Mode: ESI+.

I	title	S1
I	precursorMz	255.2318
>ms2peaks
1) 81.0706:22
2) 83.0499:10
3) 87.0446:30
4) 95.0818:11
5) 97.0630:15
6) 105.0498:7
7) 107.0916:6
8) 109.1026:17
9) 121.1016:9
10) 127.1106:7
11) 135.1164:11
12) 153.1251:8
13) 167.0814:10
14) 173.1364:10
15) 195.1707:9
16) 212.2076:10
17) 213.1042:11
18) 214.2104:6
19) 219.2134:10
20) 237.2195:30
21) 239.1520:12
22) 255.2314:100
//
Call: Ion C16H31O2+, likely [M+H]+ of C16H30O2; structure open. Eluted at 320 s.

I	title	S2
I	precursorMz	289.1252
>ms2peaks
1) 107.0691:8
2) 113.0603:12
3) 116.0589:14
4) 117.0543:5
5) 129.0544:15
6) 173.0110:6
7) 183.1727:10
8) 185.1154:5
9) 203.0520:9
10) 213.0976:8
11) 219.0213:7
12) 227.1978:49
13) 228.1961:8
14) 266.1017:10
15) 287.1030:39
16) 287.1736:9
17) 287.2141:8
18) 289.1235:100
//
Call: By mass alone: 117.0543 C5H9O3+, 113.0603 C6H9O2+, 107.0691 C4H11O3+. Eluted at 320 s.

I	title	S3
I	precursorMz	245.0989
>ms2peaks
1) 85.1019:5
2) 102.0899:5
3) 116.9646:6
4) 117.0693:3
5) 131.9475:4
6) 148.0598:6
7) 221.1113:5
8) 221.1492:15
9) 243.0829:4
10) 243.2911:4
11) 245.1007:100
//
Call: By mass alone: 117.0693 C9H9+, 85.1019 C6H13+. Eluted at 321 s.

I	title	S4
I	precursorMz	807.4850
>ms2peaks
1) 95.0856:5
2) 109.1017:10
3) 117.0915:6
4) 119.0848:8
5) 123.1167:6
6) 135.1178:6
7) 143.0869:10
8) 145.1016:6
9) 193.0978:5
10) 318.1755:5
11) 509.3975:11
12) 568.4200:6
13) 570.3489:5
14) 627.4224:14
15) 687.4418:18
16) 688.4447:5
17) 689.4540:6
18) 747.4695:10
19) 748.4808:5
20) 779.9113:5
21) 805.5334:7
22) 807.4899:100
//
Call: Losses from the precursor: C6H12O6 to 627.4224. By mass alone: 145.1016 C11H13+, 123.1167 C9H15+, 119.0848 C9H11+, 117.0915 C6H13O2+, 109.1017 C8H13+, 95.0856 C7H11+. Eluted at 321 s.

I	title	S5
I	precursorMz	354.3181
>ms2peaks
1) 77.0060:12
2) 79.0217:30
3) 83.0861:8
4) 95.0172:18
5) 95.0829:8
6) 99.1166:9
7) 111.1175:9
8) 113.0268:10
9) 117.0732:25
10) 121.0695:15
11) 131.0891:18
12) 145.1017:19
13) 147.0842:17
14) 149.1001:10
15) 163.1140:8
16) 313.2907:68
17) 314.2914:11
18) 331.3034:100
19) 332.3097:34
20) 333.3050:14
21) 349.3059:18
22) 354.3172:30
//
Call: By mass alone: 145.1017 C11H13+, 111.1175 C8H15+, 99.1166 C7H15+, 83.0861 C6H11+. Eluted at 329 s.

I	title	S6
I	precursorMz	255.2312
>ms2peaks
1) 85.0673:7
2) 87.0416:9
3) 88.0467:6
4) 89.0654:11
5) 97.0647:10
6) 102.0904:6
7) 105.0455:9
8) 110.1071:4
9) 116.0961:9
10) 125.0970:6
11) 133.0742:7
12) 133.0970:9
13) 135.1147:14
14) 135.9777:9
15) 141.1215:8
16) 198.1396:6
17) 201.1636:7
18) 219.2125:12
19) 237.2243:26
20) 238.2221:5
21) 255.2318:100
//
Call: Ion formula probably C16H31O2+. Eluted at 331 s.

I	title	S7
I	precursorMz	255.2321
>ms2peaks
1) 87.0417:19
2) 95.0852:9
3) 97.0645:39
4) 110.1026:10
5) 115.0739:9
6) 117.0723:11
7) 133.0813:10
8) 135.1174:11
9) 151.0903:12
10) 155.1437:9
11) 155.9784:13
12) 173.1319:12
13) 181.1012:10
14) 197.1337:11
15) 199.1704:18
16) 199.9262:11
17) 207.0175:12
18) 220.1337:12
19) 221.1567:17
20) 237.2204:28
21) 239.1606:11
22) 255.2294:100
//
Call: Losses from the precursor: H2O to 237.2204, C4H8 to 199.1704. By mass alone: 155.1437 C10H19O+, 95.0852 C7H11+. Eluted at 331 s.

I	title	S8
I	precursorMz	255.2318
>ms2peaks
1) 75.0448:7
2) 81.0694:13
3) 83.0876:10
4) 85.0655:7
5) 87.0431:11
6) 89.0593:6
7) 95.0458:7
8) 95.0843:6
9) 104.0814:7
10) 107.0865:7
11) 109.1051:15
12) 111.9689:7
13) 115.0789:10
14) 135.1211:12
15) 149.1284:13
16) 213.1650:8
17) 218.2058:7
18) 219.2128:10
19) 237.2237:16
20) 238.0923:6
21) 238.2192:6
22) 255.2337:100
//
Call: By mass alone: 89.0593 C4H9O2+, 87.0431 C4H7O2+, 85.0655 C5H9O+, 81.0694 C6H9+, 75.0448 C3H7O2+. Commonly read as 89.0593 (polyethylene glycol unit), though other structures fit. Eluted at 332 s.

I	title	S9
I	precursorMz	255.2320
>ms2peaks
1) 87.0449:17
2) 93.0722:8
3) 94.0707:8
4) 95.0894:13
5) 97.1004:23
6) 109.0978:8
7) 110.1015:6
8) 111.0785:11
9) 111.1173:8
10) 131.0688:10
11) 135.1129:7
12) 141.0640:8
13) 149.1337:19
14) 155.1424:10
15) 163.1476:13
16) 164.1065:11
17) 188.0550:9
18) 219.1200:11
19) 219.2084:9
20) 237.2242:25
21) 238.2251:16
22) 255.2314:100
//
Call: Ion C16H31O2+, likely [M+H]+ of C16H30O2; structure open. Eluted at 333 s.

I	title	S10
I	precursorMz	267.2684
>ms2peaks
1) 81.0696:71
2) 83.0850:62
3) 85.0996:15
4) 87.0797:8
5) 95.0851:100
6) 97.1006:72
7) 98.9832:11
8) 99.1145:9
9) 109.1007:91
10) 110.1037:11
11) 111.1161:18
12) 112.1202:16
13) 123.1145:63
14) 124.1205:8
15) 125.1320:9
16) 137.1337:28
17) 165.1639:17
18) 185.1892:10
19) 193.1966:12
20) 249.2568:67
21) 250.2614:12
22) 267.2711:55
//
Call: Losses from the precursor: H2O to 249.2568. Candidate ion formulas, none certain: C18H35O+, score 0.95. Under C18H35O+: peaks explained: 249.2568 C18H33+, 185.1892 C12H25O+, 165.1639 C12H21+, 125.1320 C9H17+, 111.1161 C8H15+, 109.1007 C8H13+, 97.1006 C7H13+, 95.0851 C7H11+, 87.0797 C5H11O+, 83.0850 C6H11+, 81.0696 C6H9+. Eluted at 338 s.

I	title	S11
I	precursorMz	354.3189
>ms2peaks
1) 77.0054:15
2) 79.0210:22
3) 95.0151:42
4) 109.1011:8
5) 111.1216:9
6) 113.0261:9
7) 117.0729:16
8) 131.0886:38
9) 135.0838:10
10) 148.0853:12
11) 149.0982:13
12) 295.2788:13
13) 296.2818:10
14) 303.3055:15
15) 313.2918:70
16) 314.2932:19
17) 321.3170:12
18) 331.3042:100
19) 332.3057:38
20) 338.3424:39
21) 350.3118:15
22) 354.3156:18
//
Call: By mass alone: 109.1011 C8H13+. Eluted at 342 s.

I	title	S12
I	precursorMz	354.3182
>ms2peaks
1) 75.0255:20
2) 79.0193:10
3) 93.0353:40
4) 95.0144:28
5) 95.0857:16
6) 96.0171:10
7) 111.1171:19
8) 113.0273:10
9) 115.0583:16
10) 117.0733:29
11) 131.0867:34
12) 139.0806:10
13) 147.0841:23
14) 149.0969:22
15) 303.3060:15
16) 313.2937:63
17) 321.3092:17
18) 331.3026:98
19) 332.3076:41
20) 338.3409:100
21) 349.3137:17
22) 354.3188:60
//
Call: By mass alone: 149.0969 C10H13O+, 111.1171 C8H15+, 95.0857 C7H11+. Eluted at 343 s.

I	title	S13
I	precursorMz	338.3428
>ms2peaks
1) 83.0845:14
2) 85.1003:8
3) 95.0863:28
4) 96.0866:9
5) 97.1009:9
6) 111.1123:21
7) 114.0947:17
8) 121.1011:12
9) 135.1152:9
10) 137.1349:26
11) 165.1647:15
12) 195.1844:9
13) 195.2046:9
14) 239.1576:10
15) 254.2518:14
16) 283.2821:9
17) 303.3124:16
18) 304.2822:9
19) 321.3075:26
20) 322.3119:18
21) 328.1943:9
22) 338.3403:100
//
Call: Composition C22H44NO+; not identified further. Eluted at 344 s.

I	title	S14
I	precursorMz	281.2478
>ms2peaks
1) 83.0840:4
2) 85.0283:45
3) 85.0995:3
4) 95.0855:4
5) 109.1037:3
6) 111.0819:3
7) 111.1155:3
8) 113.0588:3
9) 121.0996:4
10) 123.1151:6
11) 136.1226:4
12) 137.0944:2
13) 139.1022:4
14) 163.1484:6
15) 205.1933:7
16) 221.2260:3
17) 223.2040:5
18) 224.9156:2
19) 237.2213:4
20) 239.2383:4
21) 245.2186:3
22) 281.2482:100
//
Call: Ion formula probably C18H33O2+. This scan alone may not settle the call. Estimated probability 0.82. Eluted at 345 s.
Peak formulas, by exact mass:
  85.0283 C4H5O2+
  95.0855 C7H11+
  113.0588 C6H9O2+
  163.1484 C12H19+
  221.2260 C16H29+ (C2H4O2 lost)
  237.2213 C16H29O+ (C2H4O lost)
  239.2383 C16H31O+ (C2H2O lost)
  281.2482 C18H33O2+ (precursor)

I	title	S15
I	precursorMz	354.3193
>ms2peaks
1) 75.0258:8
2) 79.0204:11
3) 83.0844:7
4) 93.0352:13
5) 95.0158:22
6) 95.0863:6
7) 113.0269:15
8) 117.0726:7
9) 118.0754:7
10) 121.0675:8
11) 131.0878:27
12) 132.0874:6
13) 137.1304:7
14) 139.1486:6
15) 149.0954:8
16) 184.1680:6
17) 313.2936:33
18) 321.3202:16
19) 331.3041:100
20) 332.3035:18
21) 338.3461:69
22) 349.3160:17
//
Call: By mass alone: 139.1486 C10H19+, 95.0863 C7H11+. Eluted at 345 s.

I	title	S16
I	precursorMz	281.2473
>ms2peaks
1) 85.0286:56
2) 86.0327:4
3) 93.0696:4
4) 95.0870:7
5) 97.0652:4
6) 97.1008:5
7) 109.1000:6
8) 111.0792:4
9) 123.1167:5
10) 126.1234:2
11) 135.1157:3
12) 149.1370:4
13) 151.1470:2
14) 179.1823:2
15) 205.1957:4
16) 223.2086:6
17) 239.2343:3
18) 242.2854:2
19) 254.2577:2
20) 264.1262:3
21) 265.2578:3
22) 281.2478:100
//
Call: Ion formula probably C18H33O2+. This scan alone may not settle the call. Estimated probability 0.82. Eluted at 346 s.
Peak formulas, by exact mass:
  85.0286 C4H5O2+
  93.0696 C7H9+
  97.0652 C6H9O+
  97.1008 C7H13+
  123.1167 C9H15+
  135.1157 C10H15+
  205.1957 C15H25+ (C3H8O2 lost)
  281.2478 C18H33O2+ (precursor)

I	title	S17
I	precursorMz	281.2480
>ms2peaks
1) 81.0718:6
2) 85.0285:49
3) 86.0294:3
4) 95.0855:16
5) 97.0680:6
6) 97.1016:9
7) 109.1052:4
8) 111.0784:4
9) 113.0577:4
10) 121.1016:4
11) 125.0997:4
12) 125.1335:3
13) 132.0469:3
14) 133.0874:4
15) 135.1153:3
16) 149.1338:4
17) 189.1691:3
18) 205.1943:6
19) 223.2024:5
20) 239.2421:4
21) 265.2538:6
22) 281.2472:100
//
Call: Ion formula probably C18H33O2+. This scan alone may not settle the call. Estimated probability 0.83. Eluted at 346 s.
Peak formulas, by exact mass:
  85.0285 C4H5O2+
  95.0855 C7H11+
  97.1016 C7H13+
  121.1016 C9H13+
  205.1943 C15H25+ (C3H8O2 lost)
  281.2472 C18H33O2+ (precursor)

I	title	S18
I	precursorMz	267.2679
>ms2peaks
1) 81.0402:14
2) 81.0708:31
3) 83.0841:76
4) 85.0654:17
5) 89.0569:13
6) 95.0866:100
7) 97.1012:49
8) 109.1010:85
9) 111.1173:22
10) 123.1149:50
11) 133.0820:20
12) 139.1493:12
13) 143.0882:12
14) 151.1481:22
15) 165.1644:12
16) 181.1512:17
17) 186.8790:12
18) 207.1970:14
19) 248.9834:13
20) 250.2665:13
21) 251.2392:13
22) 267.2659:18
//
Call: Ion formula probably C18H35O+. The call may need more than this one scan. Eluted at 348 s.

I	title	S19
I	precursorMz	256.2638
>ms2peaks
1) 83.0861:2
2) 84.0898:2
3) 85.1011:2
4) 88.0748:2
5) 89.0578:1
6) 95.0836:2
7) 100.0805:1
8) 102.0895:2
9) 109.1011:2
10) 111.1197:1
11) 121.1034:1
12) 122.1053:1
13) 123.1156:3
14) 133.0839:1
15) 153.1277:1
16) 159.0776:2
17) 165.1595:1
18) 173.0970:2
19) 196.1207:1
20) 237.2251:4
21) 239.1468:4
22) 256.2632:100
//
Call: Ion C16H34NO+, likely [M+H]+ of C16H33NO; structure open. Eluted at 352 s.

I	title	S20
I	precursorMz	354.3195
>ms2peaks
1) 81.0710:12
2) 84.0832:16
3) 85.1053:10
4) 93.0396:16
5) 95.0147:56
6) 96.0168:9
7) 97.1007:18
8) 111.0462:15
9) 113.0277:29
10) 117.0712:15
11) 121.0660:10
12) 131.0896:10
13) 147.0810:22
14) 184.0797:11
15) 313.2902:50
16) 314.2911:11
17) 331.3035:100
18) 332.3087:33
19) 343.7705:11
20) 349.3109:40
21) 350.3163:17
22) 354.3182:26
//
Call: By mass alone: 97.1007 C7H13+. Eluted at 360 s.

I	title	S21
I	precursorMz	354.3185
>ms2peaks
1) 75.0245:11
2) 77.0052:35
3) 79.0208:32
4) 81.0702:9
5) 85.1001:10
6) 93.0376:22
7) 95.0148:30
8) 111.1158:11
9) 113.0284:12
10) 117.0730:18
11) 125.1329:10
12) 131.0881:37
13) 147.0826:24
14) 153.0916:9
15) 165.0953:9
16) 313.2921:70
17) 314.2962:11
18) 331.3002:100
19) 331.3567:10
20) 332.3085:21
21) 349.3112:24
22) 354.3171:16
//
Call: By mass alone: 125.1329 C9H17+, 111.1158 C8H15+, 85.1001 C6H13+, 81.0702 C6H9+. Eluted at 360 s.

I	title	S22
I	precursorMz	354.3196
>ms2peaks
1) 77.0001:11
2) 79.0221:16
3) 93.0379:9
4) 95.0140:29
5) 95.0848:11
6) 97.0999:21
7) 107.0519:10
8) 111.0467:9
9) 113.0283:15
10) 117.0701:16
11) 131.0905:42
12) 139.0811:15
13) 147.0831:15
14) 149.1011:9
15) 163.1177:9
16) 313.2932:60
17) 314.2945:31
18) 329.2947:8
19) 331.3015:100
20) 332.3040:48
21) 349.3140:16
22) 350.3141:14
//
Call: By mass alone: 117.0701 C9H9+, 95.0848 C7H11+. Eluted at 362 s.

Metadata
Instrument: maXis
This injection: method: RP C18 LC-MS/MS positive, maXis qTOF; run type: blank
Data set: AMG 500 antibiotics 09222016
